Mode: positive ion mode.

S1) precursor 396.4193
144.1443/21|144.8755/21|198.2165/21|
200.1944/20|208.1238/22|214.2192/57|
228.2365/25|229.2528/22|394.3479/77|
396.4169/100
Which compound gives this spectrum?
Tentative composition C26H54NO+. A better scan would help confirm this. Much of the strong signal is not assigned to this ion. Retention time: 606 s.

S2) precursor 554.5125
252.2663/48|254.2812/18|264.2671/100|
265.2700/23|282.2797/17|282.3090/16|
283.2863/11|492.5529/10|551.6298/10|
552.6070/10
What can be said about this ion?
Likely the lipid Cer 34:1;O3 (C34H67NO4, [M+H]+). Estimated probability 0.75. Retention time: 628 s.
Peak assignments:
  264.2671 C18H34N+
  282.2797 C18H36NO+

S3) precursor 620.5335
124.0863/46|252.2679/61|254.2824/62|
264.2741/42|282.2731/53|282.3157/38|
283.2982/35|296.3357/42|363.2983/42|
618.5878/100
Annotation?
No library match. No confident formula. Fragments with one fitting formula: 124.0863 C6H10N3+. Retention time: 678 s.

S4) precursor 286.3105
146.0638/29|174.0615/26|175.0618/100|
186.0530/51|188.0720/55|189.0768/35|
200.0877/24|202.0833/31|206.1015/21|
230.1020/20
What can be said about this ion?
Tentative composition C18H40NO+. Much of the strong signal is not assigned to this ion. Retention time: 782 s.

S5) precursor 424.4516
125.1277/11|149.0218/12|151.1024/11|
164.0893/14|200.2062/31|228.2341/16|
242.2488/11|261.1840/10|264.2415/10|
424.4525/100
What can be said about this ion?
Tentative composition C28H58NO+. A better scan would help confirm this. Retention time: 647 s.

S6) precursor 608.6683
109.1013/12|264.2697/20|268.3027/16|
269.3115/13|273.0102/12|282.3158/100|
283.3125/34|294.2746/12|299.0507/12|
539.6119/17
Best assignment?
Tentative composition C41H86NO+. A better scan would help confirm this. Retention time: 733 s.

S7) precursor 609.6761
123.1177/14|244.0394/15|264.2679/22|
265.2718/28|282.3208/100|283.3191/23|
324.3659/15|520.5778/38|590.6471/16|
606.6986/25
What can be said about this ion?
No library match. No confident formula. Fragments with one fitting formula: 123.1177 C9H15+. Retention time: 777 s.

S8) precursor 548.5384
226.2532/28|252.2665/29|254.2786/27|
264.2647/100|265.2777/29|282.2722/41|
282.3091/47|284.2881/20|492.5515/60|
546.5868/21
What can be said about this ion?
Tentative composition C36H70NO2+. Much of the strong signal is not assigned to this ion. Retention time: 719 s.

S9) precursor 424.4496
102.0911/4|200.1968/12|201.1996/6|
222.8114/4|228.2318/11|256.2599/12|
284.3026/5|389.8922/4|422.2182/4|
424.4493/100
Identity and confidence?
Tentative composition C28H58NO+. A better scan would help confirm this. Retention time: 648 s.

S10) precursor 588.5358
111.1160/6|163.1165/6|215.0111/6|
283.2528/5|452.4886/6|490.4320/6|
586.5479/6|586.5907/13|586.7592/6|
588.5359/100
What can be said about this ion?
Tentative composition C36H71NNaO3+. This ion alone may not settle the call. Retention time: 716 s.

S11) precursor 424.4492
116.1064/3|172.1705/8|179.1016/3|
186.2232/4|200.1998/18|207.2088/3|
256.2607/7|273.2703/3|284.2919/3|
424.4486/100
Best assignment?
Tentative composition C28H58NO+. Retention time: 653 s.

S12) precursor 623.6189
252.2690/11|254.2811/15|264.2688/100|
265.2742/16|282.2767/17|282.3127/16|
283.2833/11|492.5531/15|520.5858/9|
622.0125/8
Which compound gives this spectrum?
A weak lead: Cer 40:1;O2, C40H79NO3, [M+H]+. What was isolated is the M+1 isotope of that ion. Estimated probability 0.60. Retention time: 762 s.

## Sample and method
Source given for the study: Pseudomonas aeruginosa group
Acquired on: maXis
Study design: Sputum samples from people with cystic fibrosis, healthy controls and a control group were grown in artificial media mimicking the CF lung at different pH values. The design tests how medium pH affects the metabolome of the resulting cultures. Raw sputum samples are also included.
Sample metadata: material: sputum culture in artificial CF medium; setting: pH 7.5; health: cystic fibrosis
Title: WinCF pH Experiments
MassIVE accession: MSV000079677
